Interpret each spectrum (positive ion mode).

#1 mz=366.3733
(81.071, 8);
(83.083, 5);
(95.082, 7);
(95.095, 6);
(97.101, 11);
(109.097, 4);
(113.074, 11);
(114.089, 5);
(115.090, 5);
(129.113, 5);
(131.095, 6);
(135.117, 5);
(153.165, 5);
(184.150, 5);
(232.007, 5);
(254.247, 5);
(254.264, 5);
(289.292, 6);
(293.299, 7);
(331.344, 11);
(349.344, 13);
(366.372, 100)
The ion is C24H48NO+. A better scan would help confirm this. tR 8.8 min.

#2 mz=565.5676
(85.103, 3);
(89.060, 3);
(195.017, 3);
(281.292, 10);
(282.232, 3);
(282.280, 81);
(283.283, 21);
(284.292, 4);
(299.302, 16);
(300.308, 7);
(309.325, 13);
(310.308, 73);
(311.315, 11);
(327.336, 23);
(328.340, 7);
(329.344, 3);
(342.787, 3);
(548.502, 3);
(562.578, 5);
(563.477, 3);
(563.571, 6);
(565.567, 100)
The ion is C36H73N2O2+. A better scan would help confirm this. tR 8.9 min.

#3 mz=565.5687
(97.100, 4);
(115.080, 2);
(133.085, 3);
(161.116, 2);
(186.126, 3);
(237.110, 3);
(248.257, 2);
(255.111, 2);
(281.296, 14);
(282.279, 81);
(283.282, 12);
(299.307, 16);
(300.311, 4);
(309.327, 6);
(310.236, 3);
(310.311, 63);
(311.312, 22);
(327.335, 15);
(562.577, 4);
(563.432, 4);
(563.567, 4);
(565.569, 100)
[M+H]+ of C36H72N2O2; probably N-[2-(hexadecanoylamino)ethyl]octadecanamide, CCCCCCCCCCCCCCCCCC(=O)NCCNC(=O)CCCCCCCCCCCCCCC or a near isomer. Class: Fatty Acyls. A better scan would help confirm this. Estimated probability 0.73. tR 8.9 min.
Candidates for C36H72N2O2 [M+H]+, with the chance of each: N-[2-(hexadecanoylamino)ethyl]octadecanamide, CCCCCCCCCCCCCCCCCC(=O)NCCNC(=O)CCCCCCCCCCCCCCC (73%) | not listed (27%)

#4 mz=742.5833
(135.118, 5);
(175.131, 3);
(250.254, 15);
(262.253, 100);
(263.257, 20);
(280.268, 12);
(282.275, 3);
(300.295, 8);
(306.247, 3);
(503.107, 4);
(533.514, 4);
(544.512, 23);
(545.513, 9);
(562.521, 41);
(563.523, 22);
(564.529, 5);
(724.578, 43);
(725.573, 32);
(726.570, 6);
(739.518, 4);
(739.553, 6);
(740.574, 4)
Mass differences fit C6H12O6 to 562.521. Ion formula probably C42H80NO9+. A better scan would help confirm this. tR 8.9 min.

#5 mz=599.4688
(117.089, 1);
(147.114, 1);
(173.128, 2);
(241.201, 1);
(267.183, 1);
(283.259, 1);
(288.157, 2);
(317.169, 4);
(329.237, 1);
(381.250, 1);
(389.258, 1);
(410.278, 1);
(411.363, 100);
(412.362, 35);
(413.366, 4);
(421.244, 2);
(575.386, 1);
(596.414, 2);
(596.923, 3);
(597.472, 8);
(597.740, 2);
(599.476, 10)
The ion is C38H63O5+. A better scan would help confirm this. Estimated probability 0.92. tR 9.0 min.

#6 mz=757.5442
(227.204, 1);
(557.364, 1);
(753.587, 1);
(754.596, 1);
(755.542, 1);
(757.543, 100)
Ion formula probably C40H78NaO11+. This ion alone may not settle the call. tR 8.8 min.

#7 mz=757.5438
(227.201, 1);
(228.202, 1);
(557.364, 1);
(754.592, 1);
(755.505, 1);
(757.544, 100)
Ion formula probably C40H78NaO11+. This ion alone may not settle the call. tR 8.8 min.

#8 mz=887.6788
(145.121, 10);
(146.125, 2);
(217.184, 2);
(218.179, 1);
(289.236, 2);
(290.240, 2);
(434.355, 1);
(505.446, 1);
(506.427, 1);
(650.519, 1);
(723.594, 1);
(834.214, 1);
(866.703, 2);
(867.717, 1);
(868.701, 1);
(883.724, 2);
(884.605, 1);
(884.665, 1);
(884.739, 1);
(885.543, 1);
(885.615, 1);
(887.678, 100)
Ion formula probably C48H96NaO12+. This ion alone may not settle the call. Estimated probability 0.81. tR 8.8 min.

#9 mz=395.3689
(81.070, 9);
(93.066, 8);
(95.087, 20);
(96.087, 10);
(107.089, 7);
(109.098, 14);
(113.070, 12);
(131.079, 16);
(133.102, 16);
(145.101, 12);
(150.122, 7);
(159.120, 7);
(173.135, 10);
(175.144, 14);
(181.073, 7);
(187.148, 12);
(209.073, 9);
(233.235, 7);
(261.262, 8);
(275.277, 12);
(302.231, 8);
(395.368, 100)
Ion formula probably C29H47+. A better scan would help confirm this. tR 9.0 min.

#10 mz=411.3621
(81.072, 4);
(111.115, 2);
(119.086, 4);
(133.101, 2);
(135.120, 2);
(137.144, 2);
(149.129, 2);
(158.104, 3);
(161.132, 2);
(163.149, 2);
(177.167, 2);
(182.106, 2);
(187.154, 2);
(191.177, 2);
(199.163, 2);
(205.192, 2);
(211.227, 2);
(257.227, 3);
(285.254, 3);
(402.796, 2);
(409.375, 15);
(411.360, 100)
Ion formula probably C29H47O+. tR 9.0 min.

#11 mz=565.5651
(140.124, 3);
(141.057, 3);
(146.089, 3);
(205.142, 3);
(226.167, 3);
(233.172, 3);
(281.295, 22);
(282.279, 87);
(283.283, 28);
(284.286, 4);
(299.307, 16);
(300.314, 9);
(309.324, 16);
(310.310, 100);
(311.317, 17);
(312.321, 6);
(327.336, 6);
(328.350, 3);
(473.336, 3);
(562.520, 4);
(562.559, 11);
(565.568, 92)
[M+H]+ of C36H72N2O2; probably N-[2-(hexadecanoylamino)ethyl]octadecanamide, CCCCCCCCCCCCCCCCCC(=O)NCCNC(=O)CCCCCCCCCCCCCCC or a near isomer. Estimated probability 0.71. tR 8.9 min.
Candidates for C36H72N2O2 [M+H]+, with the chance of each: N-[2-(hexadecanoylamino)ethyl]octadecanamide, CCCCCCCCCCCCCCCCCC(=O)NCCNC(=O)CCCCCCCCCCCCCCC (71%) | not listed (29%)

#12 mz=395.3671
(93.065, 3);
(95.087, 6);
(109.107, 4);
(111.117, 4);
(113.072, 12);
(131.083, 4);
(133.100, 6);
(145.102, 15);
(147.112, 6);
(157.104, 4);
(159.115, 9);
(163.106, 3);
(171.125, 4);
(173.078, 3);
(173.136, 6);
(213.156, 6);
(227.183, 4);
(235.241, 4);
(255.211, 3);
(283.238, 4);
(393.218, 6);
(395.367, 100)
Ion formula probably C29H47+. tR 8.9 min.

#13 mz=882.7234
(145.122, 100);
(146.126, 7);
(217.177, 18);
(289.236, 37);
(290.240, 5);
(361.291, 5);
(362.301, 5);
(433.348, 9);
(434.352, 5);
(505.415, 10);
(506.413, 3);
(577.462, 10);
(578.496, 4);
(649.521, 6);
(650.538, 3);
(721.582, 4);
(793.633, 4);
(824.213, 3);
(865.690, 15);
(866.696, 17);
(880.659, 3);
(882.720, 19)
Ion formula probably C48H100NO12+. This ion alone may not settle the call. Estimated probability 0.81. tR 8.8 min.

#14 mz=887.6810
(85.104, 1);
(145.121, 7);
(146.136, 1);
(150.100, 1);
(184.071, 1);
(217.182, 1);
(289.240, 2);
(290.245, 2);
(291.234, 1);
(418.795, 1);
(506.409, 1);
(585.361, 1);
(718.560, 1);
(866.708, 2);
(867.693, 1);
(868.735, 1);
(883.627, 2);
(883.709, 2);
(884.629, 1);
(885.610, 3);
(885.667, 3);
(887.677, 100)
Ion formula probably C48H96NaO12+. This ion alone may not settle the call. tR 8.8 min.

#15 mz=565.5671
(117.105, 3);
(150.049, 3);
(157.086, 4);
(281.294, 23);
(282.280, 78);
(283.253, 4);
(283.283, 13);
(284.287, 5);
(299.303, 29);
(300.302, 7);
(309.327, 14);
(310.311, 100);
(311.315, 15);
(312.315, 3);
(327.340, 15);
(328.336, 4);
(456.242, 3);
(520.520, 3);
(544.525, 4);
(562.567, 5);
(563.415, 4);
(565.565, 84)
[M+H]+ of C36H72N2O2; probably N-[2-(hexadecanoylamino)ethyl]octadecanamide, CCCCCCCCCCCCCCCCCC(=O)NCCNC(=O)CCCCCCCCCCCCCCC or a near isomer. Class: Fatty Acyls. A better scan would help confirm this. Estimated probability 0.74. tR 8.9 min.
Candidates for C36H72N2O2 [M+H]+, with the chance of each: N-[2-(hexadecanoylamino)ethyl]octadecanamide, CCCCCCCCCCCCCCCCCC(=O)NCCNC(=O)CCCCCCCCCCCCCCC (74%) | not listed (26%)

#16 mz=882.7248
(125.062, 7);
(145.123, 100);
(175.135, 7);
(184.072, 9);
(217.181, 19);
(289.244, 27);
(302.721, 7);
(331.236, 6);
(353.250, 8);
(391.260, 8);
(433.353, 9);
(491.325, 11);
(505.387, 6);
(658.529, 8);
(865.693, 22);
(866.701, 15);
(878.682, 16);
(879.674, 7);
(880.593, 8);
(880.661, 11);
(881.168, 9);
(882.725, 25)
Ion formula probably C48H100NO12+. This ion alone may not settle the call. Estimated probability 0.78. tR 8.8 min.

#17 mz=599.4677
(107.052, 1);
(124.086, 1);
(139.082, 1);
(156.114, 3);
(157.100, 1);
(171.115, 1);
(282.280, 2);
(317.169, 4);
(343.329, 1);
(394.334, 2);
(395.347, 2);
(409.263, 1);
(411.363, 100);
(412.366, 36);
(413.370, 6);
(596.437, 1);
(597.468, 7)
The ion is C38H63O5+. A better scan would help confirm this. Estimated probability 0.92. tR 9.0 min.

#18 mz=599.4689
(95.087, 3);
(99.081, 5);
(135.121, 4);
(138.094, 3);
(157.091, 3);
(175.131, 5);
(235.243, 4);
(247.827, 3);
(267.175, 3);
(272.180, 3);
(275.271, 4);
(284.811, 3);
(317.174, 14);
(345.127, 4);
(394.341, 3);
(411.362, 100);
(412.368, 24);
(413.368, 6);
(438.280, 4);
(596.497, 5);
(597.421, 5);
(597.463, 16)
The ion is C38H63O5+. A better scan would help confirm this. Estimated probability 0.91. tR 9.0 min.

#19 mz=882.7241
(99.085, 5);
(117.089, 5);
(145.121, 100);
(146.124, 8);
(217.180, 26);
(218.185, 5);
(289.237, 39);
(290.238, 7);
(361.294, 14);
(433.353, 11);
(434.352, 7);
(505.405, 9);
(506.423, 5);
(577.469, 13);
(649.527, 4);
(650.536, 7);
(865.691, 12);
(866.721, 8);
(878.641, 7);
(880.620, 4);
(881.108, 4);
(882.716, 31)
Ion formula probably C48H100NO12+. This ion alone may not settle the call. Estimated probability 0.80. tR 8.8 min.

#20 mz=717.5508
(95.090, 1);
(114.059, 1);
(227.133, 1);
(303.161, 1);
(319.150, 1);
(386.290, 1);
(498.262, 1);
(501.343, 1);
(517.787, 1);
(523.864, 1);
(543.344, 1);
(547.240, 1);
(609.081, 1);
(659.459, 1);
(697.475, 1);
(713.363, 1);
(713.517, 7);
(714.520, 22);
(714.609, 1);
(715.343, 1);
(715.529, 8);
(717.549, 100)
Ion formula probably C40H77O10+. This ion alone may not settle the call. tR 8.8 min.

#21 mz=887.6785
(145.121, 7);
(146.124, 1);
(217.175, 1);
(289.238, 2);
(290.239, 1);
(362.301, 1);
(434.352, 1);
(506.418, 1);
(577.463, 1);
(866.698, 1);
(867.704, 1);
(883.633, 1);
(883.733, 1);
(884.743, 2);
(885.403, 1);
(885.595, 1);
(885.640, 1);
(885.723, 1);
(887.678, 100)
Ion formula probably C48H96NaO12+. This ion alone may not settle the call. tR 8.8 min.

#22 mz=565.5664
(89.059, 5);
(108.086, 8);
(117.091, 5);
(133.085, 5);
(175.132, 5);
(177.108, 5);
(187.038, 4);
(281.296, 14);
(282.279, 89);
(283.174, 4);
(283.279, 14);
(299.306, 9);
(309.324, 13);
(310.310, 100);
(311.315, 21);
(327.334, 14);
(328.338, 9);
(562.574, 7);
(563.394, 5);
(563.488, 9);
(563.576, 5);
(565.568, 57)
[M+H]+ of C36H72N2O2; a weak lead is N-[2-(hexadecanoylamino)ethyl]octadecanamide, CCCCCCCCCCCCCCCCCC(=O)NCCNC(=O)CCCCCCCCCCCCCCC or something close to it. A better scan would help confirm this. Estimated probability 0.69. tR 8.9 min.
Candidates for C36H72N2O2 [M+H]+, with the chance of each: N-[2-(hexadecanoylamino)ethyl]octadecanamide, CCCCCCCCCCCCCCCCCC(=O)NCCNC(=O)CCCCCCCCCCCCCCC (69%) | not listed (31%)
